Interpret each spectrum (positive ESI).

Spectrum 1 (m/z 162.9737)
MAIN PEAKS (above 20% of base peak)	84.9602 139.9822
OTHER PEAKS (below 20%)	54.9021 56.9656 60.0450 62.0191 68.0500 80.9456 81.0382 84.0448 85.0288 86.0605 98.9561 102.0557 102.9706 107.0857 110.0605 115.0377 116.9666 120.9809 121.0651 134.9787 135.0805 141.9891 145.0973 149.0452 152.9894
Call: Reads as inorganic or metal-containing ion. Estimated probability 0.80. RT 0.8 min.

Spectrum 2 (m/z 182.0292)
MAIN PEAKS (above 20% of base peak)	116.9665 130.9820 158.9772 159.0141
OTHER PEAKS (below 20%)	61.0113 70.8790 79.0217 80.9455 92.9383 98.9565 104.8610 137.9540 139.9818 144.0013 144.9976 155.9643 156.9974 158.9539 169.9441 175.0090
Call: Reads as inorganic or metal-containing ion. This scan alone may not settle the call. Estimated probability 0.78. RT 0.8 min.

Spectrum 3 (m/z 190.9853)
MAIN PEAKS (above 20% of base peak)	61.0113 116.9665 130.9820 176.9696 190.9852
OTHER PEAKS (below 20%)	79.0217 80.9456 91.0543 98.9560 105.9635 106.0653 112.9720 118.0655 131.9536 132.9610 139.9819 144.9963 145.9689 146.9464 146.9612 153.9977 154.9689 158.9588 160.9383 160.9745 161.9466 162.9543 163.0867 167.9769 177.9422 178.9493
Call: Reads as inorganic or metal-containing ion. Estimated probability 0.80. RT 0.8 min.

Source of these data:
Instrument: Q Exactive HF
Preparation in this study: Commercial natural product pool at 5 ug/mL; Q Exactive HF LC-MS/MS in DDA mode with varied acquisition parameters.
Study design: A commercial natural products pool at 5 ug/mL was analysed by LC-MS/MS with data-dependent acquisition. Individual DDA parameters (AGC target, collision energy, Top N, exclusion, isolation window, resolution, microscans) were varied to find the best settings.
Sample metadata: material: commercial natural products pool; dose: 5 ug/mL; method: DDA, Top 10
Dataset: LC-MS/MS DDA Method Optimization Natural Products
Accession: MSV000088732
